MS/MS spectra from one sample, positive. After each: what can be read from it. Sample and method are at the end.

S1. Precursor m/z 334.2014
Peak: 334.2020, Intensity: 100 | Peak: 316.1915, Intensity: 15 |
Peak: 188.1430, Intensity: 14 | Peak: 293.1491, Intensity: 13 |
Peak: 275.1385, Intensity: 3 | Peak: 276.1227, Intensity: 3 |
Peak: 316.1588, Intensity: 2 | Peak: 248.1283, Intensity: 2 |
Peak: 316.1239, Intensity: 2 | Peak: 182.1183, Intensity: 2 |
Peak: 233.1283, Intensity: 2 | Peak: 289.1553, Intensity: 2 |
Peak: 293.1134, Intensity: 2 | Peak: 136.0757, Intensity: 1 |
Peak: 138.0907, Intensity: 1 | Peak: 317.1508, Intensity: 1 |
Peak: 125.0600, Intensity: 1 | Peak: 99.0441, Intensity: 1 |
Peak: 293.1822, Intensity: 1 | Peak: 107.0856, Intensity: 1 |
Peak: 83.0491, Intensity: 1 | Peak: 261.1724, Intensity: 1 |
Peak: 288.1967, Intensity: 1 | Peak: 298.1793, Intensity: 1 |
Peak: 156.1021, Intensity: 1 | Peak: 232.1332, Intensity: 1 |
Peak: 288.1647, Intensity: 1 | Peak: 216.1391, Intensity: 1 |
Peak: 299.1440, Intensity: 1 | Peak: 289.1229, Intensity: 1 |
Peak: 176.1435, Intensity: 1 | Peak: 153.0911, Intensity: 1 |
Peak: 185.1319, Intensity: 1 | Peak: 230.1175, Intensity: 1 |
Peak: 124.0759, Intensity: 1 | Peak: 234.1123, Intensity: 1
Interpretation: Likely formula C19H27NO4 ([M+H]+, ion C19H28NO4+). Eluted at 3.5 min.

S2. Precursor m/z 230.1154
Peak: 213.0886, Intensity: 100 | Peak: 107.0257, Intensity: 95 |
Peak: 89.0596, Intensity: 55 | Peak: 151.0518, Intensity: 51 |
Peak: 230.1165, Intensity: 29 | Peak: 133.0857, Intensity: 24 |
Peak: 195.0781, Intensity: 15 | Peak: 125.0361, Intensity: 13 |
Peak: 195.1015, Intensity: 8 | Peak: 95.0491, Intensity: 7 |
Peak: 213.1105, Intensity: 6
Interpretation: [M+NH4]+ of C8H17ClO4, probably 2-[2-[2-(2-chloroethoxy)ethoxy]ethoxy]ethanol, OCCOCCOCCOCCCl. Class: Organooxygen compounds. Confidence 0.71. Eluted at 3.6 min.
Fragment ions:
89.0596 = C4H9O2+ (piece *CCOCCO)
95.0491 = C6H7O+ loss of C2H14ClNO3
107.0257 = C4H8ClO+ (piece *CCOCCCl)
125.0361 = C4H10ClO2+ (piece *OCCOCCCl)
133.0857 = C6H13O3+ (piece *CCOCCOCCO)
151.0518 = C6H12ClO2+ (piece *CCOCCOCCCl)
195.0781 = C8H16ClO3+ loss of H2O + NH3
213.0886 = C8H18ClO4+ loss of NH3
230.1165 = precursor
Structure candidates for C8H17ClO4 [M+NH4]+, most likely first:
2-[2-[2-(2-chloroethoxy)ethoxy]ethoxy]ethanol, OCCOCCOCCOCCCl 71%
not listed 29%

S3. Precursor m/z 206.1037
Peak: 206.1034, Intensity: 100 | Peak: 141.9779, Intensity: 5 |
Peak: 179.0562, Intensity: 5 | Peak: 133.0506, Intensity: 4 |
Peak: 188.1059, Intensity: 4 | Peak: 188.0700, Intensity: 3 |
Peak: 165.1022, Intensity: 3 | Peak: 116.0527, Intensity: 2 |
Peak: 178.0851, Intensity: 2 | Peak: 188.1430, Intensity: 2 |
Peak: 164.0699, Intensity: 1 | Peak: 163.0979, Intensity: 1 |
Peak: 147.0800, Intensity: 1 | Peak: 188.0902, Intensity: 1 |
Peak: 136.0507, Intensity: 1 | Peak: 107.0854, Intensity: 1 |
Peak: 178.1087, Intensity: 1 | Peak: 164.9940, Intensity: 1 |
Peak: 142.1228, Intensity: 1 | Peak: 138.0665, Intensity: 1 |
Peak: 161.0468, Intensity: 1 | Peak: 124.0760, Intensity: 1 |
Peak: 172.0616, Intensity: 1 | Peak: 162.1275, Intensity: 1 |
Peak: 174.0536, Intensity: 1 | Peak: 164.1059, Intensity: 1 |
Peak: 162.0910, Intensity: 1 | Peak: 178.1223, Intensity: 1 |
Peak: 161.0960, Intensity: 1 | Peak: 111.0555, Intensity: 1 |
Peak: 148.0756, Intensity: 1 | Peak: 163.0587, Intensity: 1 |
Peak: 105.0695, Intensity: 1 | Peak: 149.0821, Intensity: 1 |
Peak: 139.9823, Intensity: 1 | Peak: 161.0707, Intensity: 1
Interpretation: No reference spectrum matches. No confident formula. Neutral losses: CO to 178.1087, HNCO to 163.0979, C2H7N to 161.0468. Small ions: 165.1022 C9H13N2O+, 163.0979 C8H11N4+, 149.0821 C7H9N4+, 147.0800 C10H11O+, 142.1228 C8H16NO+, 138.0665 C6H8N3O+, 133.0506 C6H5N4+, 111.0555 C5H7N2O+. Eluted at 3.5 min.

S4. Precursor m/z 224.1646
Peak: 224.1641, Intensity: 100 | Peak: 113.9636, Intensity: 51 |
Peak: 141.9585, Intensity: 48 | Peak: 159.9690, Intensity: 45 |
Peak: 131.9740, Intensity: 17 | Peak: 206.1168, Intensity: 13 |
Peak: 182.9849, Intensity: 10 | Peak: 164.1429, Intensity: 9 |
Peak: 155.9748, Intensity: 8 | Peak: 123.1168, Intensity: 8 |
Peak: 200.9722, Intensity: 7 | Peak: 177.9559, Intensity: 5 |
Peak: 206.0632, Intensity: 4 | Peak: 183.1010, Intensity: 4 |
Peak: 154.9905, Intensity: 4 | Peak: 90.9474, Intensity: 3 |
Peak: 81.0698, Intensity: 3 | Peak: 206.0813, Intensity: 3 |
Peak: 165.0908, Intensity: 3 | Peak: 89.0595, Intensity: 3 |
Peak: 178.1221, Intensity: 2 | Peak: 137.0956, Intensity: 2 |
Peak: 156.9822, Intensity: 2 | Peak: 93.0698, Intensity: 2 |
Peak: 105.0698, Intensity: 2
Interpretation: Best ion formula, uncertain: C13H22NO2+. This spectrum alone may not be enough to confirm it. Much of the strong signal is not assigned to this ion. Eluted at 3.5 min.

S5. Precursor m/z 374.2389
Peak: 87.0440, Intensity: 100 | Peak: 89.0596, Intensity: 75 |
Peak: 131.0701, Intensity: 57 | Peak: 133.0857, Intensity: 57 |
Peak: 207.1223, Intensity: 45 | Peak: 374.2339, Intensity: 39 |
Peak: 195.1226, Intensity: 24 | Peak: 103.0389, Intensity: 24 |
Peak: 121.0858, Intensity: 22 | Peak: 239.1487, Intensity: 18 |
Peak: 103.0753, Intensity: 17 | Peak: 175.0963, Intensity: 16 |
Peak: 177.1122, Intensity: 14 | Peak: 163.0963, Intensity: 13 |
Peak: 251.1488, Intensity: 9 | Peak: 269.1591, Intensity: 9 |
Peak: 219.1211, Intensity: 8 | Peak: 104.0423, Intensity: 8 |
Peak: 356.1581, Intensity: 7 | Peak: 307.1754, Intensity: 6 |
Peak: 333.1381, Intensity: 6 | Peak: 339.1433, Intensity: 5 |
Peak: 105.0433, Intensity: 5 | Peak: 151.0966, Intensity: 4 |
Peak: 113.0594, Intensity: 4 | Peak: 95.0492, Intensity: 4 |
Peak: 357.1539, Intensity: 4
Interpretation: Likely formula C15H32O9 ([M+NH4]+, ion C15H36NO9+). Class: Organooxygen compounds. This scan alone may not settle the call. Confidence 0.87. Eluted at 3.5 min.
Fragment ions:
87.0440 = C4H7O2+
89.0596 = C4H9O2+
95.0492 = C6H7O+
103.0389 = C4H7O3+
103.0753 = C5H11O2+
113.0594 = C6H9O2+
121.0858 = C5H13O3+
131.0701 = C6H11O3+
133.0857 = C6H13O3+
151.0966 = C6H15O4+
163.0963 = C7H15O4+
175.0963 = C8H15O4+ loss of C7H21NO5
177.1122 = C8H17O4+ loss of C7H19NO5
195.1226 = C8H19O5+ loss of C7H17NO4
239.1487 = C10H23O6+ loss of C5H13NO3
269.1591 = C11H25O7+ loss of C4H11NO2
307.1754 = C14H27O7+ loss of CH9NO2
374.2339 = precursor
Structure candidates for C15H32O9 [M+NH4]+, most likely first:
OCCOCCOCCOCCOCCOCCOCC(O)CO 13%
not listed 87%

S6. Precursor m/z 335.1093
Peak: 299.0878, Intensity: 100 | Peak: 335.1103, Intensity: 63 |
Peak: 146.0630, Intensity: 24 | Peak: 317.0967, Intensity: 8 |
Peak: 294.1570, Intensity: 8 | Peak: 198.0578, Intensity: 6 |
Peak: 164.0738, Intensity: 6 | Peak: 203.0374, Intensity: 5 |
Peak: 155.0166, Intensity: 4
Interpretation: Best ion formula, uncertain: C13H23N2O4S2+. Confidence 0.51. Eluted at 3.4 min.
Fragment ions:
146.0630 = C6H12NOS+ loss of C7H11NO3S
155.0166 = C7H7O2S+ loss of C6H16N2O2S
164.0738 = C6H14NO2S+ loss of C7H9NO2S
198.0578 = C9H12NO2S+ loss of C4H11NO2S
203.0374 = C8H11O4S+ loss of C5H12N2S
299.0878 = C13H19N2O2S2+ loss of 2 H2O
335.1103 = precursor

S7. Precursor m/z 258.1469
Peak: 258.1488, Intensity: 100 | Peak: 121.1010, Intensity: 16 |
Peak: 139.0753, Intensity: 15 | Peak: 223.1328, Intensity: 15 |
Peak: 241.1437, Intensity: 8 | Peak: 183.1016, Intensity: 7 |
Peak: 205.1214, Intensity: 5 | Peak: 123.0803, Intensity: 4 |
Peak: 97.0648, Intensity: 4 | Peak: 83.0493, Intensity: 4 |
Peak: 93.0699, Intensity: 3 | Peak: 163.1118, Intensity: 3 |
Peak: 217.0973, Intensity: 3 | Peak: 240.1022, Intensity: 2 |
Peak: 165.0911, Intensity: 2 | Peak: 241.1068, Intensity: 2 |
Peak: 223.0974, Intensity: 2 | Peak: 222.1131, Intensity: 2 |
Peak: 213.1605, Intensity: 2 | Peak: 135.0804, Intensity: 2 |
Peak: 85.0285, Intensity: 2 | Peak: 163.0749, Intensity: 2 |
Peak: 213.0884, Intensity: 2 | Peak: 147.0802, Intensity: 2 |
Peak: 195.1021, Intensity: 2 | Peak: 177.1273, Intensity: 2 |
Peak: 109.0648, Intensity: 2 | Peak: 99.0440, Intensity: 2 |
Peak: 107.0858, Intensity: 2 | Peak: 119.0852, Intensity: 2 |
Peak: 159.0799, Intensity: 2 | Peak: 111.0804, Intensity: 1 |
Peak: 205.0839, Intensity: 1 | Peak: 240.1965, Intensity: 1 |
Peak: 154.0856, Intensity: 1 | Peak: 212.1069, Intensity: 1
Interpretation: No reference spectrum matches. No confident formula. Neutral losses: C2H7N to 213.0884. Small ions: 165.0911 C10H13O2+, 163.1118 C11H15O+, 159.0799 C11H11O+, 139.0753 C8H11O2+, 135.0804 C9H11O+, 123.0803 C8H11O+, 121.1010 C9H13+, 119.0852 C9H11+, 111.0804 C7H11O+, 109.0648 C7H9O+, 107.0858 C8H11+, 99.0440 C5H7O2+, 97.0648 C6H9O+, 93.0699 C7H9+, 85.0285 C4H5O2+, 83.0493 C5H7O+. Eluted at 3.5 min.

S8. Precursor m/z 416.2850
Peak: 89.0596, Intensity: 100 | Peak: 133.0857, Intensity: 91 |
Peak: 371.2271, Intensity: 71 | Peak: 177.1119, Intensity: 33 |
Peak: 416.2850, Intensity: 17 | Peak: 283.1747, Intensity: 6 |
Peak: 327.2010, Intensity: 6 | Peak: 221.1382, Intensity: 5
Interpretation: Likely formula C18H38O9 ([M+NH4]+, ion C18H42NO9+). Class: Organooxygen compounds. Confidence 0.84. Eluted at 3.6 min.
Fragment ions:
89.0596 = C4H9O2+
133.0857 = C6H13O3+
177.1119 = C8H17O4+
221.1382 = C10H21O5+ loss of C8H21NO4
283.1747 = C12H27O7+ loss of C6H15NO2
327.2010 = C14H31O8+ loss of C4H11NO
371.2271 = C16H35O9+ loss of C2H7N
416.2850 = precursor
Structure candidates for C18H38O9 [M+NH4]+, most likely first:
3,6,9,12,15,18,21,24-octaoxahexacosan-1-ol, CCOCCOCCOCCOCCOCCOCCOCCOCCO 41%
not listed 59%

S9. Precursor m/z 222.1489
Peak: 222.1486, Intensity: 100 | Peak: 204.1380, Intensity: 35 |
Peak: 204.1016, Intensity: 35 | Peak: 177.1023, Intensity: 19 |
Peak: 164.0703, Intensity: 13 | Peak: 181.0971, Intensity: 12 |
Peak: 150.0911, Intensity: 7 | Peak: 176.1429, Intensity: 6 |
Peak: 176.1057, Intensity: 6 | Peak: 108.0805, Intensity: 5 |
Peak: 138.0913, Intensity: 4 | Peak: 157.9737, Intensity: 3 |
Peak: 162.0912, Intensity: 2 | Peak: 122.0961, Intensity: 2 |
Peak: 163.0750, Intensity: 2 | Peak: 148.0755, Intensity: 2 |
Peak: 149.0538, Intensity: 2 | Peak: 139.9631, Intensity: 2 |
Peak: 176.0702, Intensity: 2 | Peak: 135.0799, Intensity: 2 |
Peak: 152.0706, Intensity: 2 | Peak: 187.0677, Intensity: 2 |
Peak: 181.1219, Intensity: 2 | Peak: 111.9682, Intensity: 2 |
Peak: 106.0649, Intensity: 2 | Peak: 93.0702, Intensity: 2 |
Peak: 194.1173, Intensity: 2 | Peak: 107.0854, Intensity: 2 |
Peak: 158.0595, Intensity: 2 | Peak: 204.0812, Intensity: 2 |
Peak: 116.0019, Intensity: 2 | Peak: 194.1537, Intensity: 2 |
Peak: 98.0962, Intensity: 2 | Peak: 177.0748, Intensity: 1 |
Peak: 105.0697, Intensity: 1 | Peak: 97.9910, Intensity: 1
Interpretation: The ion is C13H20NO2+. Eluted at 3.6 min.

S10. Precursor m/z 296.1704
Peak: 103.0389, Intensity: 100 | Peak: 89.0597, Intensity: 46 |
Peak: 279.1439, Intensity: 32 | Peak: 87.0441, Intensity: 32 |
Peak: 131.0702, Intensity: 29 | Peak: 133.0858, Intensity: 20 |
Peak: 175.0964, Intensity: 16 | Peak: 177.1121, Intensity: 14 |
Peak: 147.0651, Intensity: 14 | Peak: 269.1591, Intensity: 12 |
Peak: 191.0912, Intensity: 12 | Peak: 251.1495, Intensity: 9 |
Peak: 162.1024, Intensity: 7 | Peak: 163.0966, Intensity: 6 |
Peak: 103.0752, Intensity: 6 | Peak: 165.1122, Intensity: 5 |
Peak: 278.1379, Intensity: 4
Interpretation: Tentatively 1,4,7,10,13,16-hexaoxacyclooctadecan-2-one, O=C1COCCOCCOCCOCCOCCO1 (C12H22O7, [M+NH4]+). Confidence 0.66. Eluted at 3.6 min.
Fragment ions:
87.0441 = C4H7O2+
89.0597 = C4H9O2+
103.0389 = C4H7O3+ loss of C8H19NO4
103.0752 = C5H11O2+ loss of C7H15NO5
131.0702 = C6H11O3+ loss of C6H15NO4
133.0858 = C6H13O3+ loss of C6H13NO4
147.0651 = C6H11O4+ loss of C6H15NO3
163.0966 = C7H15O4+ loss of C5H11NO3
165.1122 = C7H17O4+ loss of C5H9NO3
175.0964 = C8H15O4+ loss of C4H11NO3
177.1121 = C8H17O4+ loss of C4H9NO3
191.0912 = C8H15O5+ loss of C4H11NO2
251.1495 = C11H23O6+ loss of CH3NO
269.1591 = C11H25O7+ loss of HCN
279.1439 = C12H23O7+ loss of NH3
Structure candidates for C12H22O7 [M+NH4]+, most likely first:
1,4,7,10,13,16-hexaoxacyclooctadecan-2-one, O=C1COCCOCCOCCOCCOCCO1 66%
not listed 34%

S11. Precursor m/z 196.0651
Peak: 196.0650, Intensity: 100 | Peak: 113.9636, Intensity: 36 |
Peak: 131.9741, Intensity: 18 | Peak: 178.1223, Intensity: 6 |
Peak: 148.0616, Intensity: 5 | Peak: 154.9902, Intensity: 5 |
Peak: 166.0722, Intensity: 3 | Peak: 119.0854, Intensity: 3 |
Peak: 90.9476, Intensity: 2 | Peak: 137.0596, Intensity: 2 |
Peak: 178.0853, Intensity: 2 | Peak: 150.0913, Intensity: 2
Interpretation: Likely formula C7H9N5S ([M+H]+, ion C7H10N5S+). Eluted at 3.6 min.

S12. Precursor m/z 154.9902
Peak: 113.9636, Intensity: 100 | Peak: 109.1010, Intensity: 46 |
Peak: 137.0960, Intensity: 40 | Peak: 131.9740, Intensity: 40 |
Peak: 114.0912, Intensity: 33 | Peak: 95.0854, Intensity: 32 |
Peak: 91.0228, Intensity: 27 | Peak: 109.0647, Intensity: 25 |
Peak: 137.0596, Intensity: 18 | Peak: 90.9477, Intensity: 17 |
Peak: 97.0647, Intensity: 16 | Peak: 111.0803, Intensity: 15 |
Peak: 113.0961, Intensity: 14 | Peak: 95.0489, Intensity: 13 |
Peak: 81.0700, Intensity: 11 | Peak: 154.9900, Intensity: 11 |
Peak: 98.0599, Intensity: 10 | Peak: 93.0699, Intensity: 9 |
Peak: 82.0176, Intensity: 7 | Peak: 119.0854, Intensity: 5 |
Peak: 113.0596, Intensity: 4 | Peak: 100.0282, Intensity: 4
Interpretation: Likely iron adduct ion: FeC4H7N2O+. Confidence 0.92. Eluted at 3.5 min.

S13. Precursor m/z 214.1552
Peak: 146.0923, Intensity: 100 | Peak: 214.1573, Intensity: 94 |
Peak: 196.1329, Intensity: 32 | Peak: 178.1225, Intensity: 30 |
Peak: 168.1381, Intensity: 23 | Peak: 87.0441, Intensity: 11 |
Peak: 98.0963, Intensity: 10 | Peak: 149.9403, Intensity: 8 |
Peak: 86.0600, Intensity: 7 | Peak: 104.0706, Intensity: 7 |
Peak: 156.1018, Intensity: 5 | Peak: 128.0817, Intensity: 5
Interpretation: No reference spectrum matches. No confident formula. Neutral losses: C5H8 to 146.0923. Small ions: 168.1381 C10H18NO+, 146.0923 C5H12N3O2+, 104.0706 C4H10NO2+, 98.0963 C6H12N+, 87.0441 C4H7O2+, 86.0600 C4H8NO+. Eluted at 3.7 min.

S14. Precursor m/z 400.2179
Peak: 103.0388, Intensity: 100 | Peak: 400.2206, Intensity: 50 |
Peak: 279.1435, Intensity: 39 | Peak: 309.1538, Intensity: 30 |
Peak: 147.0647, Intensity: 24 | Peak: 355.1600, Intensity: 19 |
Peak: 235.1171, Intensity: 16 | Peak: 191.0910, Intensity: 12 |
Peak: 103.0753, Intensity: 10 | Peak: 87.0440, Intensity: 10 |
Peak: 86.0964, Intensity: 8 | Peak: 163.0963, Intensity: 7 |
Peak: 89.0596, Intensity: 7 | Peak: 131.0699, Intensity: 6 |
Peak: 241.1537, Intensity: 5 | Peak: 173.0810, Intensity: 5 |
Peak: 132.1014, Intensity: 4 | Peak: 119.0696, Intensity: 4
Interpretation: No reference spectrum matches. Ranked ion formulas (unconfirmed): C16H34NO10+ (91% of fragment height). If C16H34NO10+: assigned ions: 355.1600 C14H27O10+, 309.1538 C13H25O8+, 279.1435 C12H23O7+, 235.1171 C10H19O6+, 191.0910 C8H15O5+, 173.0810 C8H13O4+, 163.0963 C7H15O4+, 147.0647 C6H11O4+, 131.0699 C6H11O3+, 119.0696 C5H11O3+, 103.0753 C5H11O2+, 103.0388 C4H7O3+, 89.0596 C4H9O2+, 87.0440 C4H7O2+. Neutral losses: C2H7N to 355.1600, C3H9NO2 to 309.1538. Eluted at 3.5 min.

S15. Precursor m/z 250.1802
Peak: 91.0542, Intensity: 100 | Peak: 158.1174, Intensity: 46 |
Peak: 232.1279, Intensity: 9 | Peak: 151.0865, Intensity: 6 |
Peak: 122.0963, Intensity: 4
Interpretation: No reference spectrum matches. Ranked ion formulas (unconfirmed): C15H24NO2+ (51% of fragment height). Top candidate: [M+H]+ of C15H23NO2. If C15H24NO2+: fragment formulas: 158.1174 C8H16NO2+, 122.0963 C8H12N+, 91.0542 C7H7+. Eluted at 3.6 min.

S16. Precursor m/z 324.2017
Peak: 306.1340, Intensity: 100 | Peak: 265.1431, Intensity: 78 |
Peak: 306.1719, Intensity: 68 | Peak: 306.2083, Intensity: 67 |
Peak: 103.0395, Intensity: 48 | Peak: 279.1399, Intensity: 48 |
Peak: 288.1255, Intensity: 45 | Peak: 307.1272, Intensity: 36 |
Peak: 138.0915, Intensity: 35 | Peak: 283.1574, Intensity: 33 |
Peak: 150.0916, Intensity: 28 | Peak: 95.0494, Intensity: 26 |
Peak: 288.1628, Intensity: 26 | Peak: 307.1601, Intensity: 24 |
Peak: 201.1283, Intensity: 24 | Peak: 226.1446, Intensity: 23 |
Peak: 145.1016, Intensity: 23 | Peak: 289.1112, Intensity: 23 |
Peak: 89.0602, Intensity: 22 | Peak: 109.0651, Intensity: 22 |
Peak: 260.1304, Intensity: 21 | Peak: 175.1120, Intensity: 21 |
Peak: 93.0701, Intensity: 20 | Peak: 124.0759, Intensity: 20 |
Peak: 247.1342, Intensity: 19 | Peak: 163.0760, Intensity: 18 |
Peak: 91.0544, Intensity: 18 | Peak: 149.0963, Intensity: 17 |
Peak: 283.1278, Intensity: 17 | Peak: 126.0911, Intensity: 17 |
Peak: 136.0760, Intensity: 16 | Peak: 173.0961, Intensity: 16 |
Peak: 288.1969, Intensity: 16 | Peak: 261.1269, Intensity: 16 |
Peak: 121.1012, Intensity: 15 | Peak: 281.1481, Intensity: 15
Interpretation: Best ion formula, uncertain: C14H30NO7+. Another ion of the same compound would help confirm this. Eluted at 3.6 min.

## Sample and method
Source given for the study: environmental samples
MS platform: Q Exactive
Preparation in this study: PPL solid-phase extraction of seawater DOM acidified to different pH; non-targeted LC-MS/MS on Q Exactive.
Material: seawater dissolved organic matter
Extract: PPL solid-phase extraction at pH 6
Treatment: sample pH 6 before extraction
Setting: coastal pier, seawater
Project: Non-targted LC-MS/MS of SIO Pier DOM samples pH-opti
